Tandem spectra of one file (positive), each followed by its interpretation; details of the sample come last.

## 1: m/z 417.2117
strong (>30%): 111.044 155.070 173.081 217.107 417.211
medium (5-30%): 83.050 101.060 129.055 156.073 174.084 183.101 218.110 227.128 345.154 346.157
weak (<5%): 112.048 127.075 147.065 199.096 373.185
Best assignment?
Ion C20H33O9+, likely [M+H]+ of C20H32O9; structure open. Observed at 4.7 min.
Possible structures for C20H32O9 [M+H]+ (probability): O=C1CCCCC(=O)OCCOCCOC(=O)CCCCC(=O)OCCCCO1 (in silico), p=0.12; CC1CCOC(=O)CCCCC(=O)OCCOCCOC(=O)CCCCC(=O)O1 (in silico), p=0.03; not listed, p=0.85
Peaks: 83.050 = C5H7O+; 101.060 = C5H9O2+; 111.044 = C6H7O2+; 127.075 = C7H11O2+; 129.055 = C6H9O3+; 173.081 = C8H13O4+; 183.101 = C10H15O3+; 217.107 = C10H17O5+; 227.128 = C12H19O4+; 345.154 = C16H25O8+ (C4H8O lost); 373.185 = C18H29O8+ (C2H4O lost); 417.211 = C20H33O9+ precursor

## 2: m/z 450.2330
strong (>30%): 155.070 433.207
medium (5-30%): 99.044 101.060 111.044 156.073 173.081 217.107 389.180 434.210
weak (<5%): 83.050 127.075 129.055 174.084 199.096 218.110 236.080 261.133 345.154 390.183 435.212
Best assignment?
Likely 1,4,7,14,17,20-hexaoxacyclohexacosane-8,13,21,26-tetrone, O=C1CCCCC(=O)OCCOCCOC(=O)CCCCC(=O)OCCOCCO1 (C20H32O10, [M+NH4]+). Observed at 4.7 min.
Possible structures for C20H32O10 [M+NH4]+ (probability): 1,4,7,14,17,20-hexaoxacyclohexacosane-8,13,21,26-tetrone, O=C1CCCCC(=O)OCCOCCOC(=O)CCCCC(=O)OCCOCCO1, p=0.74; not listed, p=0.26
Peaks: 83.050 = C5H7O+; 99.044 = C5H7O2+; 101.060 = C5H9O2+; 111.044 = C6H7O2+; 173.081 = C8H13O4+; 217.107 = C10H17O5+; 389.180 = C18H29O9+ (C2H7NO lost); 433.207 = C20H33O10+ (NH3 lost)

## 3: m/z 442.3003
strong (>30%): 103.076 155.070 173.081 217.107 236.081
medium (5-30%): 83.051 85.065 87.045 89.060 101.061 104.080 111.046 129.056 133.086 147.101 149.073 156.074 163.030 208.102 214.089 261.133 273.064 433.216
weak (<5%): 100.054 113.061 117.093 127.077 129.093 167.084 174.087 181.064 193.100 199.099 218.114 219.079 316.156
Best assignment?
Ion formula probably C20H44NO9+. This scan alone may not settle the call. Observed at 4.7 min.
Peaks: 85.065 = C5H9O+; 87.045 = C4H7O2+; 89.060 = C4H9O2+; 103.076 = C5H11O2+; 147.101 = C7H15O3+; 173.081 = C8H13O4+; 217.107 = C10H17O5+

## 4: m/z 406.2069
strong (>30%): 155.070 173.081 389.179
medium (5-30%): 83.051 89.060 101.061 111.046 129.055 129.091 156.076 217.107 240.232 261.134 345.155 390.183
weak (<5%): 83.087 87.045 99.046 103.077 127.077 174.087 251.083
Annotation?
Tentatively 1,4,7,14,17-pentaoxacyclotricosane-8,13,18,23-tetrone, O=C1CCCCC(=O)OCCOC(=O)CCCCC(=O)OCCOCCO1 or a related isomer (C18H28O9, [M+NH4]+). Observed at 4.7 min.
Possible structures for C18H28O9 [M+NH4]+ (probability): 1,4,7,14,17-pentaoxacyclotricosane-8,13,18,23-tetrone, O=C1CCCCC(=O)OCCOC(=O)CCCCC(=O)OCCOCCO1, p=0.36; not listed, p=0.64
Peaks: 89.060 = C4H9O2+; 129.055 = C6H9O3+; 129.091 = C7H13O2+; 173.081 = C8H13O4+; 217.107 = C10H17O5+; 240.232 = C15H30NO+; 261.134 = C12H21O6+; 345.155 = C16H25O8+ (C2H7NO lost); 389.179 = C18H29O9+ (NH3 lost)

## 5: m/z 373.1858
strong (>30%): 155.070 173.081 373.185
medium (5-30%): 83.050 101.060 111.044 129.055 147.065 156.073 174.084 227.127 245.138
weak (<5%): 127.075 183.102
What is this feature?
Ion C18H29O8+, likely [M+H]+ of C18H28O8; structure open. Observed at 4.7 min.
Possible structures for C18H28O8 [M+H]+ (probability): O=C1CCCCC(=O)OCCOC(=O)CCCCC(=O)OCCCCO1 (in silico), p=0.12; O=C1CCCCC(=O)OCCCCOC(=O)CCC(=O)OCCCCO1 (in silico), p=0.03; not listed, p=0.85
Peaks: 83.050 = C5H7O+; 101.060 = C5H9O2+; 111.044 = C6H7O2+; 129.055 = C6H9O3+; 147.065 = C6H11O4+; 173.081 = C8H13O4+; 183.102 = C10H15O3+; 227.127 = C12H19O4+; 245.138 = C12H21O5+; 373.185 = C18H29O8+ precursor

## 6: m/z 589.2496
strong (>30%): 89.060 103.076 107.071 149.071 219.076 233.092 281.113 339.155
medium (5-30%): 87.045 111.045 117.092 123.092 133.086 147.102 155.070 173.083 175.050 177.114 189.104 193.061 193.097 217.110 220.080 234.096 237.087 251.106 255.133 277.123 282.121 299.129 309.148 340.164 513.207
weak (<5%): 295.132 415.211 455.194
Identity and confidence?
By mass alone: 123.092 C7H11N2+, 111.045 C6H7O2+, 107.071 C4H11O3+, 89.060 C4H9O2+, 87.045 C4H7O2+. No confident formula. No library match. Observed at 4.7 min.

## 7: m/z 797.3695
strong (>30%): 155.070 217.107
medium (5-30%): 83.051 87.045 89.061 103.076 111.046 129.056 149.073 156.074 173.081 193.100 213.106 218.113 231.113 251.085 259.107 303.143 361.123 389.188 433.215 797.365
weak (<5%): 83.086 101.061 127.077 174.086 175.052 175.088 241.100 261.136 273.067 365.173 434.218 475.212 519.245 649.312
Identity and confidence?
By mass alone: 103.076 C5H11O2+, 87.045 C4H7O2+. No confident formula. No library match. Observed at 4.7 min.

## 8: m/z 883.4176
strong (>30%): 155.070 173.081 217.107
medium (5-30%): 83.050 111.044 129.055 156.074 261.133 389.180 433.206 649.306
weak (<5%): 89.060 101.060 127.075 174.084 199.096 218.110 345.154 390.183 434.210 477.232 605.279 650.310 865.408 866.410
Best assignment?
Ion formula probably C40H67O21+. Observed at 4.7 min.
Peaks: 83.050 = C5H7O+; 111.044 = C6H7O2+; 129.055 = C6H9O3+; 173.081 = C8H13O4+; 217.107 = C10H17O5+; 261.133 = C12H21O6+; 389.180 = C18H29O9+; 433.206 = C20H33O10+; 649.306 = C30H49O15+; 865.408 = C40H65O20+ (H2O lost)

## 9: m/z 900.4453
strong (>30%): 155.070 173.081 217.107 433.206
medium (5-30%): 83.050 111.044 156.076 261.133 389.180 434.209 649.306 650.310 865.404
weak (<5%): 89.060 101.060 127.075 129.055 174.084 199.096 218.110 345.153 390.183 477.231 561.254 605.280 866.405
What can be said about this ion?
Ion C40H70NO21+, likely [M+NH4]+ of C40H66O21; structure open. Observed at 4.7 min.
Peaks: 83.050 = C5H7O+; 111.044 = C6H7O2+; 129.055 = C6H9O3+; 173.081 = C8H13O4+; 199.096 = C10H15O4+; 217.107 = C10H17O5+; 261.133 = C12H21O6+; 345.153 = C16H25O8+; 389.180 = C18H29O9+; 433.206 = C20H33O10+; 605.280 = C28H45O14+; 649.306 = C30H49O15+; 865.404 = C40H65O20+ (H2O + NH3 lost)

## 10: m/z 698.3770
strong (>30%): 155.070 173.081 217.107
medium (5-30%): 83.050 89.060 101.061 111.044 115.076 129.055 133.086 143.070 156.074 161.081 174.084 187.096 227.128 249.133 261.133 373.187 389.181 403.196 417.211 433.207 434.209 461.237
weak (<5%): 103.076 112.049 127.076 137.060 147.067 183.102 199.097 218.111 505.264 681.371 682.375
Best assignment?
By mass alone: 89.060 C4H9O2+, 83.050 C5H7O+. Ranked ion formulas (unconfirmed): C35H56NO13+, score 0.12. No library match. Observed at 4.8 min.

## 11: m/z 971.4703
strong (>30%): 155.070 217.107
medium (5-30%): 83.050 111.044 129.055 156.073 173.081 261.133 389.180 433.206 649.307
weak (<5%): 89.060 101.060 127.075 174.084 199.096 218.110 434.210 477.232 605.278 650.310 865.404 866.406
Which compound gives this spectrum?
Ion formula probably C44H75O23+. Another ion of the same compound would help confirm this. Observed at 4.8 min.
Peaks: 83.050 = C5H7O+; 111.044 = C6H7O2+; 129.055 = C6H9O3+; 173.081 = C8H13O4+; 217.107 = C10H17O5+; 261.133 = C12H21O6+; 389.180 = C18H29O9+; 433.206 = C20H33O10+; 477.232 = C22H37O11+; 649.307 = C30H49O15+; 865.404 = C40H65O20+

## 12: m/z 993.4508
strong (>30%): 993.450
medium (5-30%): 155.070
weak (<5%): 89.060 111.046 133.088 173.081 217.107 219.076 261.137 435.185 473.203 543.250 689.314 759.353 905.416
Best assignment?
Ion C44H74NaO23+, likely [M+Na]+ of C44H74O23; structure open. Another ion of the same compound would help confirm this. Observed at 4.8 min.
Peaks: 89.060 = C4H9O2+; 173.081 = C8H13O4+; 217.107 = C10H17O5+; 759.353 = C29H59O22+; 993.450 = C44H74NaO23+ precursor

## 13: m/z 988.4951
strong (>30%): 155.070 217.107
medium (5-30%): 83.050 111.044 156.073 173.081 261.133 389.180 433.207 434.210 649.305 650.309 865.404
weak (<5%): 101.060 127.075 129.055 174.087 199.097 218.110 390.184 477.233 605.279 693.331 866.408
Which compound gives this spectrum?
Ion C44H78NO23+, likely [M+NH4]+ of C44H74O23; structure open. Observed at 4.8 min.
Peaks: 83.050 = C5H7O+; 111.044 = C6H7O2+; 129.055 = C6H9O3+; 173.081 = C8H13O4+; 217.107 = C10H17O5+; 261.133 = C12H21O6+; 389.180 = C18H29O9+; 433.207 = C20H33O10+; 477.233 = C22H37O11+; 649.305 = C30H49O15+

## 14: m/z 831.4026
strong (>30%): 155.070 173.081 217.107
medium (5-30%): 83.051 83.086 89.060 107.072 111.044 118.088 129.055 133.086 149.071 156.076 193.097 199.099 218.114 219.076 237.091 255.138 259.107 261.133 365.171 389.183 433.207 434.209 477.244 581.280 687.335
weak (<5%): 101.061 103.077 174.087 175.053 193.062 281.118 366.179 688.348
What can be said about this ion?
By mass alone: 129.055 C6H9O3+, 89.060 C4H9O2+, 83.086 C6H11+. No confident formula. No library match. Observed at 4.8 min.

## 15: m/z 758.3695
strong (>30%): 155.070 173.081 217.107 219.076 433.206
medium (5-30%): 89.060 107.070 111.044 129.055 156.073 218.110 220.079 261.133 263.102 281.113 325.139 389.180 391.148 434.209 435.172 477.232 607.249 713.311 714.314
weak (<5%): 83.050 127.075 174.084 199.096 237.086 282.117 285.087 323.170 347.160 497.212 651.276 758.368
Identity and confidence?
Neutral losses: C2H7N to 713.311. By mass alone: 107.070 C4H11O3+, 89.060 C4H9O2+. Ranked ion formulas (unconfirmed): C35H56N3O15+, score 0.10. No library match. Observed at 4.8 min.

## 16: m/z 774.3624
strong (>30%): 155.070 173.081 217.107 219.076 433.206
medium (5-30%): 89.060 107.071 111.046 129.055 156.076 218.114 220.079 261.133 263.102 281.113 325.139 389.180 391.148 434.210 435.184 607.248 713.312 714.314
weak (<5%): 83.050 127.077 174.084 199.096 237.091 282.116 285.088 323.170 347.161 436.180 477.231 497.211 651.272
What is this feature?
By mass alone: 107.071 C4H11O3+, 89.060 C4H9O2+. No confident formula. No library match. Observed at 4.8 min.

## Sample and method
Source: Homo sapiens
Mass spectrometer: Q Exactive
Study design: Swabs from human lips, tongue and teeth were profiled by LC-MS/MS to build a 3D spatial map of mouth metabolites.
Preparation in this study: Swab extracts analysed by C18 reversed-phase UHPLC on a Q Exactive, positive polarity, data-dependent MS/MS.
Method: C18 RP-UHPLC, Q Exactive, positive mode
Material: mouth swab
Dataset: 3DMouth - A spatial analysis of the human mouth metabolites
